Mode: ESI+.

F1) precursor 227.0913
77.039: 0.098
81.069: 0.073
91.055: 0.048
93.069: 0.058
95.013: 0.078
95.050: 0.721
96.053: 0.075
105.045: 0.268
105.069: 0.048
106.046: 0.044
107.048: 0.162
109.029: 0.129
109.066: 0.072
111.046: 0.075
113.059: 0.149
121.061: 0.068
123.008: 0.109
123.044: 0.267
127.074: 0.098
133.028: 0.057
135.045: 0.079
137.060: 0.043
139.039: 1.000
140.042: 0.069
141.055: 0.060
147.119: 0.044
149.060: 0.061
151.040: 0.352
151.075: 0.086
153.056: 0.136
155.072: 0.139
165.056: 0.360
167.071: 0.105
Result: Tentative composition C11H15O5+. A better scan would help confirm this. RT = 3.6 min.
Annotated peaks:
77.039 C6H5+
81.069 C6H9+
91.055 C7H7+
93.069 C7H9+
95.013 C5H3O2+
95.050 C6H7O+
107.048 C7H7O+
109.029 C6H5O2+
113.059 C6H9O2+
123.044 C7H7O2+
133.028 C8H5O2+ (loss of C3H10O3)
139.039 C7H7O3+ (loss of C4H8O2)
141.055 C7H9O3+ (loss of C4H6O2)
149.060 C9H9O2+ (loss of C2H6O3)
151.040 C8H7O3+ (loss of C3H8O2)
151.075 C9H11O2+ (loss of C2H4O3)
167.071 C9H11O3+ (loss of C2H4O2)

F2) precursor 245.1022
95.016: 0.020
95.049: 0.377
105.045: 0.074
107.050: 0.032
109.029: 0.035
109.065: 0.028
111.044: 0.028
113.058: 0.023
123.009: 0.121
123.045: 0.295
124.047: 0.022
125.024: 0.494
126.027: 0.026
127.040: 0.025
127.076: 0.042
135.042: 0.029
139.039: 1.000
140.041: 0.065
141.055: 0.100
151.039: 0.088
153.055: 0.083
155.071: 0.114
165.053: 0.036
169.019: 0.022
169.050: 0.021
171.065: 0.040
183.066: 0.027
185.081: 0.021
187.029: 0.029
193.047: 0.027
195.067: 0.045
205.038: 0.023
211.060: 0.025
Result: C11H17O6+; most likely C11H16O6 as [M+H]+. No structure assigned. RT = 3.6 min.
Annotated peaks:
95.049 C6H7O+
123.045 C7H7O2+
125.024 C6H5O3+
127.076 C7H11O2+
139.039 C7H7O3+
141.055 C7H9O3+
151.039 C8H7O3+ (loss of C3H10O3)
153.055 C8H9O3+ (loss of C3H8O3)
155.071 C8H11O3+ (loss of C3H6O3)

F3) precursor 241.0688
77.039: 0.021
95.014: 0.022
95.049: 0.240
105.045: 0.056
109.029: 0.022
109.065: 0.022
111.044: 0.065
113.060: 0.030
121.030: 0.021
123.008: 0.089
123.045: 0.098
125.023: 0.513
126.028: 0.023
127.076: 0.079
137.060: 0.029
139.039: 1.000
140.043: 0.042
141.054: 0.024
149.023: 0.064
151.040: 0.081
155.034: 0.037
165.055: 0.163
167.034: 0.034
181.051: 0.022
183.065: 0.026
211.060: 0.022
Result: [M+Na]+ of C9H14O6, probably triacetin, CC(=O)OCC(COC(C)=O)OC(C)=O. This ion alone may not settle the call. RT = 3.7 min.
Annotated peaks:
95.049 C6H7O+
111.044 C6H7O2+
123.045 C7H7O2+
125.023 C6H5O3+
127.076 C7H11O2+
139.039 C7H7O3+
149.023 C8H5O3+ (loss of CH9NaO3)
151.040 C8H7O3+ (loss of CH7NaO3)
165.055 C9H9O3+ (loss of H5NaO3)

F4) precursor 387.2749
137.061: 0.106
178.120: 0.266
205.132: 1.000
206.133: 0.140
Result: Tentative composition C20H36N4NaO2+. RT = 4.1 min.
Annotated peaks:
178.120 C9H17NNaO+
205.132 C10H18N2NaO+

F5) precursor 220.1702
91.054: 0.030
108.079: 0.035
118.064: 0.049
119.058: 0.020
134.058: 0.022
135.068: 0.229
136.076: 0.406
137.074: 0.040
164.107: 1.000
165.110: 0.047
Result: [M+H]+ of C14H21NO; best candidate, uncertain: 6-Ethoxy-2,3,4-trimethyl-1,2,3,4-tetrahydroquinoline, CCOc1ccc2c(c1)C(C)CC(C)(C)N2. Class: Quinolines and derivatives. RT = 4.2 min.
Chance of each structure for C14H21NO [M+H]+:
6-Ethoxy-2,3,4-trimethyl-1,2,3,4-tetrahydroquinoline, CCOc1ccc2c(c1)C(C)CC(C)(C)N2 (57%)
8-ethoxy-2,2,4-trimethyl-3,4-dihydro-1H-quinoline, CCOc1cccc2c1NC(C)(C)CC2C (22%)
7-ethoxy-2,2,4-trimethyl-3,4-dihydro-1H-quinoline, CCOc1ccc2c(c1)NC(C)(C)CC2C (5%)
7-ethoxy-1,1,3-trimethyl-2,3-dihydroinden-4-amine, CCOc1ccc(N)c2c1C(C)(C)CC2C (4%)
something else (12%)
Annotated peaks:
135.068 C8H9NO+•
136.076 C8H10NO+ (loss of C6H12)
164.107 C10H14NO+ (loss of C4H8)

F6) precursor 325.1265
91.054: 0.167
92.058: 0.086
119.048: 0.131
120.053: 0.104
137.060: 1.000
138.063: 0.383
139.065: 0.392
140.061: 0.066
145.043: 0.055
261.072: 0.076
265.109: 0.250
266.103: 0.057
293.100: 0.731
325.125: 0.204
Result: Losses from the precursor: CH4O to 293.100. Low-mass fragments fit 91.054 C7H7+. No confident formula. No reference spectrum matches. RT = 4.3 min

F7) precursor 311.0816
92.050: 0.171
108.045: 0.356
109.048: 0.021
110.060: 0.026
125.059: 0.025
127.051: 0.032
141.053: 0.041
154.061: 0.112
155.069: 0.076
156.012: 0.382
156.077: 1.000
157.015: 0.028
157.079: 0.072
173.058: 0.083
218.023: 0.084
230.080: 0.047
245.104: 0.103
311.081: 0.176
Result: [M+H]+ of C12H14N4O4S, probably Sulfadimethoxine, COc1cc(NS(=O)(=O)c2ccc(N)cc2)nc(OC)n1. Class: Benzene and substituted derivatives. RT = 4.3 min.
Chance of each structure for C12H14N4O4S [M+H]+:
Sulfadimethoxine, COc1cc(NS(=O)(=O)c2ccc(N)cc2)nc(OC)n1 (79%)
sulphamoprine, COc1cc(OC)nc(NS(=O)(=O)c2ccc(N)cc2)n1 (9%)
Sulfadoxine, COc1ncnc(NS(=O)(=O)c2ccc(N)cc2)c1OC (5%)
something else (7%)
Annotated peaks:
92.050 C6H6N+
108.045 C6H6NO+
154.061 C6H8N3O2+
156.012 C6H6NO2S+
156.077 C6H10N3O2+
218.023 C6H8N3O4S+ (loss of C6H7N)
245.104 C12H13N4O2+ (loss of H2O2S)
311.081 precursor

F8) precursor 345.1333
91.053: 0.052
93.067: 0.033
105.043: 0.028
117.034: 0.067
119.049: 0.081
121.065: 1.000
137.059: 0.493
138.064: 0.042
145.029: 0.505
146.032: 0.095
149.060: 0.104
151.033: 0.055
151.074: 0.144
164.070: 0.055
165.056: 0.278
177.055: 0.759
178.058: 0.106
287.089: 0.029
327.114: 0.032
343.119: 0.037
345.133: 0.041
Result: Tentative composition C19H21O6+. RT = 4.5 min.
Annotated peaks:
117.034 C8H5O+
119.049 C8H7O+
121.065 C8H9O+
145.029 C9H5O2+
149.060 C9H9O2+
165.056 C9H9O3+
177.055 C10H9O3+
345.133 precursor

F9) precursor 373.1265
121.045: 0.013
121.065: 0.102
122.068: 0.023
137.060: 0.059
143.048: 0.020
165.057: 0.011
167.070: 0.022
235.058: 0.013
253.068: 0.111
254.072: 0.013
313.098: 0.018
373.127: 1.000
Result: Tentative composition C18H22NaO7+. RT = 4.5 min.
Annotated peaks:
121.065 C8H9O+
143.048 C8H8NaO+
167.070 C9H11O3+
235.058 C10H12NaO5+
253.068 C10H14NaO6+
373.127 precursor

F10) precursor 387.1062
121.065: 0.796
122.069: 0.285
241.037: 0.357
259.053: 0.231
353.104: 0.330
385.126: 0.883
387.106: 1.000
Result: Tentative composition C18H20NaO8+. This ion alone may not settle the call. RT = 4.7 min

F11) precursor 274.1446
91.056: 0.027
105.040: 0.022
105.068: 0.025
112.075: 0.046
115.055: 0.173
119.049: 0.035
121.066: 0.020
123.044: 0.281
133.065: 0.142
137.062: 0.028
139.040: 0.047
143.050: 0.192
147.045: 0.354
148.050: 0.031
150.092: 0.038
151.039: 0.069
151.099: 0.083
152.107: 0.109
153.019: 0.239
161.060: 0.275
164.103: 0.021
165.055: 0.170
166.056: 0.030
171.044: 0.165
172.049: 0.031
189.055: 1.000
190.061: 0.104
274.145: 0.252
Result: [M+H]+ of C16H19NO3; best candidate, uncertain: O=C(C=CC=Cc1ccc(O)c(O)c1)N1CCCCC1. RT = 4.8 min.
Chance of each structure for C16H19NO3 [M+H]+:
O=C(C=CC=Cc1ccc(O)c(O)c1)N1CCCCC1 (64%)
O=C(C=CC=Cc1cccc(O)c1O)N1CCCCC1 (in silico) (3%)
something else (33%)
Annotated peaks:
112.075 C6H10NO+
115.055 C9H7+
123.044 C7H7O2+
133.065 C9H9O+
139.040 C7H7O3+
143.050 C10H7O+
147.045 C9H7O2+
151.039 C8H7O3+
152.107 C9H14NO+
161.060 C10H9O2+
165.055 C9H9O3+
171.044 C11H7O2+
189.055 C11H9O3+ (loss of C5H11N)
274.145 precursor

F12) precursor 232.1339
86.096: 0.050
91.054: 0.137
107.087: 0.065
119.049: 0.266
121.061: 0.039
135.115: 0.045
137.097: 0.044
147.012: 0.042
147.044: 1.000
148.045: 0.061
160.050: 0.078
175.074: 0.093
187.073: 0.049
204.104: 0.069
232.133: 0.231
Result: Composition C14H18NO2+; not identified further. A better scan would help confirm this. RT = 4.8 min.
Annotated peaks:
86.096 C5H12N+
91.054 C7H7+
107.087 C8H11+
119.049 C8H7O+
147.044 C9H7O2+ (loss of C5H11N)
232.133 precursor

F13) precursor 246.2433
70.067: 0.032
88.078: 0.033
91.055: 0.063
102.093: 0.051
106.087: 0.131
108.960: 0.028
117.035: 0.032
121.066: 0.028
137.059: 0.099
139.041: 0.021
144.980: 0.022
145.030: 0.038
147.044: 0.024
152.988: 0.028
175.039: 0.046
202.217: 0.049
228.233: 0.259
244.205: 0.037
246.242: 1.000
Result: C14H32NO2+; most likely C14H31NO2 as [M+H]+. No structure assigned. RT = 5.0 min

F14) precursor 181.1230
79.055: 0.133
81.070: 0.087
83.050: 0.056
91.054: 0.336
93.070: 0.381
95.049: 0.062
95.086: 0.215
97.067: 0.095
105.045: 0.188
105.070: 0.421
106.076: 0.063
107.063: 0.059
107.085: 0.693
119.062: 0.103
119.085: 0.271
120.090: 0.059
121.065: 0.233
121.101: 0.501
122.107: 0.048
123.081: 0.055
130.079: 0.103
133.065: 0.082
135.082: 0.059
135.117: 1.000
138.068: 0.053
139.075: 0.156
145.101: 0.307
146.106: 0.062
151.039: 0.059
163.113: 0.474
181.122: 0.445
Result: [M+H]+ of C11H16O2, probably Dihydroactinidiolide, CC1(C)CCCC2(C)OC(=O)C=C12. Class: Benzofurans. RT = 5.1 min.
Chance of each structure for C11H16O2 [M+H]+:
Dihydroactinidiolide, CC1(C)CCCC2(C)OC(=O)C=C12 (81%)
something else (19%)
Annotated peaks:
79.055 C6H7+
81.070 C6H9+
83.050 C5H7O+ (loss of C6H10O)
91.054 C7H7+ (loss of C4H10O2)
93.070 C7H9+ (loss of C4H8O2)
95.049 C6H7O+ (loss of C5H10O)
95.086 C7H11+ (loss of C4H6O2)
105.070 C8H9+ (loss of C3H8O2)
107.085 C8H11+ (loss of C3H6O2)
119.085 C9H11+ (loss of C2H6O2)
121.065 C8H9O+ (loss of C3H8O)
121.101 C9H13+ (loss of C2H4O2)
123.081 C8H11O+ (loss of C3H6O)
130.079 C10H10+•
133.065 C9H9O+ (loss of C2H8O)
135.117 C10H15+ (loss of CH2O2)
139.075 C8H11O2+ (loss of C3H6)
145.101 C11H13+ (loss of 2 H2O)
163.113 C11H15O+ (loss of H2O)
181.122 precursor

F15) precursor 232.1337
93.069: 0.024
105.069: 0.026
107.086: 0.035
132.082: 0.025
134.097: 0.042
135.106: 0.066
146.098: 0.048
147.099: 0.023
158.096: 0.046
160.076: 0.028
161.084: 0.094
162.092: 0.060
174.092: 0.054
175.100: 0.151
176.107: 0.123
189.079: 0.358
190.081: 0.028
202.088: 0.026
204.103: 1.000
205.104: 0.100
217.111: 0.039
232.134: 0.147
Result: C14H18NO2+; most likely C14H17NO2 as [M+H]+. No structure assigned. RT = 5.2 min.
Chance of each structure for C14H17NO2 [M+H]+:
6-ethoxy-2,2,4-trimethylquinolin-8-one, CCOC1=CC(=O)C2=NC(C)(C)C=C(C)C2=C1 (17%)
something else (83%)
Annotated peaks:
134.097 C9H12N+ (loss of C5H6O2)
158.096 C11H12N+ (loss of C3H6O2)
162.092 C10H12NO+ (loss of C4H6O)
174.092 C11H12NO+ (loss of C3H6O)
175.100 C11H13NO+•
176.107 C11H14NO+ (loss of C3H4O)
189.079 C11H11NO2+•
204.103 C12H14NO2+ (loss of C2H4)
232.134 precursor

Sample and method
Source given for the study: food metagenome
Mass spectrometer: maXis
Setting: solid material, frozen
Extract: ethanol-water (19:1)
Material: Other_vegetables_spices_mix_NFS
Food category: food_source_plant
Method: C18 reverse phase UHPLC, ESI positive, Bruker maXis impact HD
Project: GFOP - Food - Beverage - Data set 1
